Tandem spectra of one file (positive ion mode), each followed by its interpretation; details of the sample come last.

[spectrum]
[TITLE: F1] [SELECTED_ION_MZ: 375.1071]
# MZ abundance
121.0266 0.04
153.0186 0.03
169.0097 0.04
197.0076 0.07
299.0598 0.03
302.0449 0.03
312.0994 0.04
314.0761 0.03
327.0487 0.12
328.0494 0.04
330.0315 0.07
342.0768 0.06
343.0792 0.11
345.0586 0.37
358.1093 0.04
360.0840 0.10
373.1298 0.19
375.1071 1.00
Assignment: Ion C19H19O8+, likely [M+H]+ of C19H18O8; structure open. Likely class: Flavonoids. (p = 0.83). Retention 5.4 min.
Peaks:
m/z 153.0186 C7H5O4+
m/z 197.0076 C8H5O6+ (C11H14O2 lost)
m/z 312.0994 C18H16O5+•
m/z 327.0487 C17H11O7+ (C2H8O lost)
m/z 343.0792 C18H15O7+ (CH4O lost)
m/z 345.0586 C17H13O8+ (C2H6 lost)
m/z 360.0840 C18H16O8+•
m/z 375.1071 precursor

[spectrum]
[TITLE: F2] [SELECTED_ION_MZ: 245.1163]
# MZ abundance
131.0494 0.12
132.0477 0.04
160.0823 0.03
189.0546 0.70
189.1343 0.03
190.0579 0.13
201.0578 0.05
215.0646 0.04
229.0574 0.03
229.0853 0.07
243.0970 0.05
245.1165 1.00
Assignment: Tentatively Osthole, COc1ccc2ccc(=O)oc2c1CC=C(C)C (C15H16O3, [M+H]+). Likely class: Coumarins and derivatives. (p = 0.58). Retention 5.4 min.
Ranked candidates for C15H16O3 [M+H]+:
Osthole, COc1ccc2ccc(=O)oc2c1CC=C(C)C 0.58
7-methoxy-8-(3-methylbut-3-enyl)chromen-2-one, C=C(C)CCc1c(OC)ccc2ccc(=O)oc12 0.04
7-methoxy-8-pent-2-enylchromen-2-one, CCC=CCc1c(OC)ccc2ccc(=O)oc12 0.04
none of these 0.34
Peaks:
m/z 131.0494 C9H7O+ (C6H10O2 lost)
m/z 189.0546 C11H9O3+ (C4H8 lost)
m/z 229.0853 C14H13O3+ (CH4 lost)
m/z 245.1165 precursor

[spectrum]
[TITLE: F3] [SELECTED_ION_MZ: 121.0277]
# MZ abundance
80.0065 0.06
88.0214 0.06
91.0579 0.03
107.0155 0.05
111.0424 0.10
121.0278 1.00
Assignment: Tentative composition C7H5O2+. Possibly formed in the source. Retention 5.4 min.

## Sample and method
Sample origin: Citrus sinensis
Mass spectrometer: maXis 4G
Preparation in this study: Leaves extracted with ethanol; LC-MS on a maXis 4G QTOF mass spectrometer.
Material: leaf
Extract: ethanol
Method: maXis 4G LC-MS
Data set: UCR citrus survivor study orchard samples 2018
